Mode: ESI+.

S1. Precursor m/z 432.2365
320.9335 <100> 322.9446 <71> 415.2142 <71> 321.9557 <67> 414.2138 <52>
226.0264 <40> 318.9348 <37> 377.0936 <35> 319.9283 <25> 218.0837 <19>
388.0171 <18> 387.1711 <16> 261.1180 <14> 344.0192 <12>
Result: Best ion formula, uncertain: C24H34NO6+. This scan alone may not settle the call. Much of the strong signal is not assigned to this ion. Elutes at 495 s.

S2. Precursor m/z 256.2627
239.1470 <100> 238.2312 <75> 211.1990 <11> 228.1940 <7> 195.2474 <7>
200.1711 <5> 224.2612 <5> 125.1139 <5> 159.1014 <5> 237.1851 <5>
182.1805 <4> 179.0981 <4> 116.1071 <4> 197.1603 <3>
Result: Best ion formula, uncertain: C16H34NO+. This scan alone may not settle the call. Elutes at 480 s.

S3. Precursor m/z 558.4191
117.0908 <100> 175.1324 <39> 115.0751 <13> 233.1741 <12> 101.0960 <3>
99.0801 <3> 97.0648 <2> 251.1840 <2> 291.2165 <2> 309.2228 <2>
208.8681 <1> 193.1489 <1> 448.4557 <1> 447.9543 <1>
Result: Tentatively PPG (9), CC(O)COC(C)COC(C)COC(C)COC(C)COC(C)COC(C)COC(C)COC(C)CO (C27H56O10, [M+NH4]+). Class: Organooxygen compounds. Confidence 0.67. Elutes at 442 s.
Annotated peaks: 115.0751 C6H11O2+ | 117.0908 C6H13O2+ | 175.1324 C9H19O3+ | 233.1741 C12H25O4+
Candidates for C27H56O10 [M+NH4]+, with the chance of each: PPG (9), CC(O)COC(C)COC(C)COC(C)COC(C)COC(C)COC(C)COC(C)COC(C)CO 67% | something else 33%

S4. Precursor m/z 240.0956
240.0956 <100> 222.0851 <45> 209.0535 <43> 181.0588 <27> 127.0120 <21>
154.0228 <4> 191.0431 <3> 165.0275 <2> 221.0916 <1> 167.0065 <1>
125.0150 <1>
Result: Best ion formula, uncertain: C13H17ClNO+. The selected precursor is its M+2 isotope peak. Elutes at 476 s.

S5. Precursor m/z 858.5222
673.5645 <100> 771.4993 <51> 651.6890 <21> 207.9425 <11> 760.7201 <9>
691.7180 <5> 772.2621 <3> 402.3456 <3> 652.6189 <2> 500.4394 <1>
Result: Likely formula C46H78NO10P ([M+Na]+, ion C46H78NNaO10P+). Class: Glycerophospholipids. This scan alone may not settle the call. Confidence 0.91. Elutes at 467 s.
Annotated peaks: 673.5645 C43H78O3P+

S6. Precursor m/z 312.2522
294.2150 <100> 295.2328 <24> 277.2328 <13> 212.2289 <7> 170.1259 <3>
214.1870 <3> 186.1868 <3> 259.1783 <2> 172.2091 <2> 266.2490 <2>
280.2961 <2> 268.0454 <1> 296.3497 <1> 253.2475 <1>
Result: The ion is C18H34NO3+. This scan alone may not settle the call. Much of the strong signal is not assigned to this ion. Elutes at 501 s.

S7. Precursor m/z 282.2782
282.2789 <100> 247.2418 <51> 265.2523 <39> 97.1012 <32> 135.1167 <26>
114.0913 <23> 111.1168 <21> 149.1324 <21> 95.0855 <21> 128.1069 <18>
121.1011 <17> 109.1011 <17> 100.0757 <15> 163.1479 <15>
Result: A weak lead: FA 18:1 amide, C18H35NO, [M+H]+. Confidence 0.53. Elutes at 452 s.
Annotated peaks: 95.0855 C7H11+ | 97.1012 C7H13+ | 100.0757 C5H10NO+ | 109.1011 C8H13+ | 111.1168 C8H15+ | 114.0913 C6H12NO+ | 121.1011 C9H13+ | 128.1069 C7H14NO+ | 135.1167 C10H15+ | 149.1324 C11H17+ | 247.2418 C18H31+ (H2O + NH3 lost) | 265.2523 C18H33O+ (NH3 lost) | 282.2789 precursor

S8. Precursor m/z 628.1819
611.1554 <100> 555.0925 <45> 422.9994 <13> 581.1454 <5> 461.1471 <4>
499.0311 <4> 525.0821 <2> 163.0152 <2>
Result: Mass differences fit NH3 to 611.1554. Tentative formulas, best first: C25H35NNaO16+, score 0.43; C34H30NO11+, score 0.13. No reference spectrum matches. Elutes at 492 s.

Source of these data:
Organism or sample type: Mus musculus
Instrument: LTQ Orbitrap Velos
Study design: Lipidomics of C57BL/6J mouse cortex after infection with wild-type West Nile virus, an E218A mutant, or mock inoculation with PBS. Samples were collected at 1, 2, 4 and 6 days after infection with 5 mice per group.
Extract: MPLEx chloroform/methanol, lipid phase
Strain: C57BL/6J
Treatment: West Nile virus E218A mutant
Time: 2 days
Material: brain cortex
Method: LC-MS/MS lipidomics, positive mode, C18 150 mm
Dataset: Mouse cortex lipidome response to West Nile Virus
